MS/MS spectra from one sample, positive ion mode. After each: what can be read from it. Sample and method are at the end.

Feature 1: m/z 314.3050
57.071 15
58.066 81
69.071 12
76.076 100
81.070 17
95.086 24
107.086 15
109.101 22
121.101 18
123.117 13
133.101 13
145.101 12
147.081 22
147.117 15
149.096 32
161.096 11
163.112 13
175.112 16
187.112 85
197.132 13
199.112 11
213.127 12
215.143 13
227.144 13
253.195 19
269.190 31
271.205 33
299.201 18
Likely formula C19H39NO2 ([M+H]+, ion C19H40NO2+). Eluted at 598 s.

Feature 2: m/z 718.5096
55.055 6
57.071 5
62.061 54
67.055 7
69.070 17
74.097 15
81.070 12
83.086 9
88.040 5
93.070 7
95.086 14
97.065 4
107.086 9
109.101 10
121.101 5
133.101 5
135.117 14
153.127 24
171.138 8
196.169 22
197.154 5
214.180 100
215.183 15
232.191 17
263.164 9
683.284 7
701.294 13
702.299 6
Fragments with one fitting formula: 171.138 C10H19O2+, 153.127 C10H17O+, 109.101 C8H13+, 107.086 C8H11+, 95.086 C7H11+, 93.070 C7H9+, 81.070 C6H9+. Eluted at 597 s.

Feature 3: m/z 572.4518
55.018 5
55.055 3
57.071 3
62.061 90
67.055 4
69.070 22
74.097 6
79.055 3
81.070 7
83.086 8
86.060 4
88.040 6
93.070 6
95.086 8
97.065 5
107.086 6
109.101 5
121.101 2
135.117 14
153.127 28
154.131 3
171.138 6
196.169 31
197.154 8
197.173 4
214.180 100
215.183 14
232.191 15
Best ion formula, uncertain: C32H62NO7+. This ion alone may not settle the call. Eluted at 597 s.
Annotated peaks: 232.191: C12H26NO3+ | 214.180: C12H24NO2+ | 197.154: C12H21O2+ | 196.169: C12H22NO+ | 171.138: C10H19O2+ | 153.127: C10H17O+ | 109.101: C8H13+ | 107.086: C8H11+ | 97.065: C6H9O+ | 95.086: C7H11+ | 93.070: C7H9+ | 88.040: C3H6NO2+ | 86.060: C4H8NO+ | 83.086: C6H11+ | 81.070: C6H9+ | 74.097: C4H12N+ | 69.070: C5H9+ | 62.061: C2H8NO+ | 55.018: C3H3O+

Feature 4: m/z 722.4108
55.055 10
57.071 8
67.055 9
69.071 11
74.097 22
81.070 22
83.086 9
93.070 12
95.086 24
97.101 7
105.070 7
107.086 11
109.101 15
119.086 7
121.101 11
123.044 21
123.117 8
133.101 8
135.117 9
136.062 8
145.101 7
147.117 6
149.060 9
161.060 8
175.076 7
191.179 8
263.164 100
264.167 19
Best ion formula, uncertain: C38H60NO12+. Eluted at 597 s.
Annotated peaks: 263.164: C16H23O3+ | 191.179: C14H23+ | 175.076: C11H11O2+ | 161.060: C10H9O2+ | 149.060: C9H9O2+ | 123.044: C7H7O2+ | 119.086: C9H11+ | 109.101: C8H13+ | 107.086: C8H11+ | 105.070: C8H9+ | 97.101: C7H13+ | 95.086: C7H11+ | 93.070: C7H9+ | 83.086: C6H11+ | 81.070: C6H9+ | 69.071: C5H9+ | 67.055: C5H7+ | 57.071: C4H9+ | 55.055: C4H7+

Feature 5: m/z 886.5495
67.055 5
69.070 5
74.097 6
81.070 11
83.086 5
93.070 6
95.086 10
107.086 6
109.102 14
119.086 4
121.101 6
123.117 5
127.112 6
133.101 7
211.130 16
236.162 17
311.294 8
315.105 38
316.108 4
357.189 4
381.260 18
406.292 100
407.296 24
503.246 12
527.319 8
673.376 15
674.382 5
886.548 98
Fragments with one fitting formula: 127.112 C8H15O+, 109.102 C8H13+, 107.086 C8H11+, 95.086 C7H11+, 93.070 C7H9+, 81.070 C6H9+, 74.097 C4H12N+. Eluted at 597 s.

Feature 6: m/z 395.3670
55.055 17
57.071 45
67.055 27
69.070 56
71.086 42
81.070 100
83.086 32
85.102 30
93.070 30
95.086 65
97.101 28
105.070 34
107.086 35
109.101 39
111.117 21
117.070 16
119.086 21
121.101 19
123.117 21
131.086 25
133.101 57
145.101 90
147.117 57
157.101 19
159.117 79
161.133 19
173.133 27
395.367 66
Likely formula C29H50O2 ([M+H-2H2O]+, ion C29H47+). Class: Steroids and steroid derivatives. Eluted at 599 s.
Annotated peaks: 395.367: C29H47+ (precursor) | 173.133: C13H17+ | 161.133: C12H17+ | 157.101: C12H13+ | 119.086: C9H11+ | 117.070: C9H9+ | 111.117: C8H15+ | 109.101: C8H13+ | 107.086: C8H11+ | 105.070: C8H9+ | 97.101: C7H13+ | 95.086: C7H11+ | 93.070: C7H9+ | 85.102: C6H13+ | 83.086: C6H11+ | 81.070: C6H9+ | 71.086: C5H11+ | 69.070: C5H9+ | 67.055: C5H7+ | 57.071: C4H9+ | 55.055: C4H7+

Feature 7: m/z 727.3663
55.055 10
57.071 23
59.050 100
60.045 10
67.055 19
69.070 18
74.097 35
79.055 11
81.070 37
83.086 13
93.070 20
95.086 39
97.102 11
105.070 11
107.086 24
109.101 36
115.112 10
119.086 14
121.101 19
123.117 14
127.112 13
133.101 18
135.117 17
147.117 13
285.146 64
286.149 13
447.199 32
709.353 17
Best ion formula, uncertain: C38H56NaO12+. This ion alone may not settle the call. Eluted at 598 s.
Annotated peaks: 447.199: C22H32NaO8+ | 285.146: C16H22NaO3+ | 127.112: C8H15O+ | 119.086: C9H11+ | 115.112: C7H15O+ | 109.101: C8H13+ | 107.086: C8H11+ | 105.070: C8H9+ | 97.102: C7H13+ | 95.086: C7H11+ | 93.070: C7H9+ | 83.086: C6H11+ | 81.070: C6H9+ | 79.055: C6H7+ | 69.070: C5H9+ | 67.055: C5H7+ | 59.050: C3H7O+ | 57.071: C4H9+ | 55.055: C4H7+

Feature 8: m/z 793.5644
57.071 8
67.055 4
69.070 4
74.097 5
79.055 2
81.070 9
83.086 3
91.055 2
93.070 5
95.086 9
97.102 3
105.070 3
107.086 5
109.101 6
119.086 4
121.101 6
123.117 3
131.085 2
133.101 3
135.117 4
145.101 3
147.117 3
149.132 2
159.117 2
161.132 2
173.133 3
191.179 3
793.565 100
Likely formula C40H82O13 ([M+Na]+, ion C40H82NaO13+). This ion alone may not settle the call. Eluted at 598 s.
Annotated peaks: 793.565: C40H82NaO13+ (precursor) | 191.179: C14H23+ | 173.133: C13H17+ | 161.132: C12H17+ | 149.132: C11H17+ | 119.086: C9H11+ | 109.101: C8H13+ | 107.086: C8H11+ | 105.070: C8H9+ | 97.102: C7H13+ | 95.086: C7H11+ | 93.070: C7H9+ | 91.055: C7H7+ | 83.086: C6H11+ | 81.070: C6H9+ | 79.055: C6H7+ | 69.070: C5H9+ | 67.055: C5H7+ | 57.071: C4H9+

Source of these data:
Source given for the study: environmental samples
MS platform: Q Exactive HF
Preparation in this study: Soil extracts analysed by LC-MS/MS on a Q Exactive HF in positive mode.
Study design: Non-targeted LC-MS/MS profiling of the soil metabolome from a forest, sampled. The runs are soil samples with blanks and pooled QC; no treatment groups are defined.
This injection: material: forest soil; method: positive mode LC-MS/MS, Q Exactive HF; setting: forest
Dataset: Tuebingen Forest Soil Meta-Metabolome
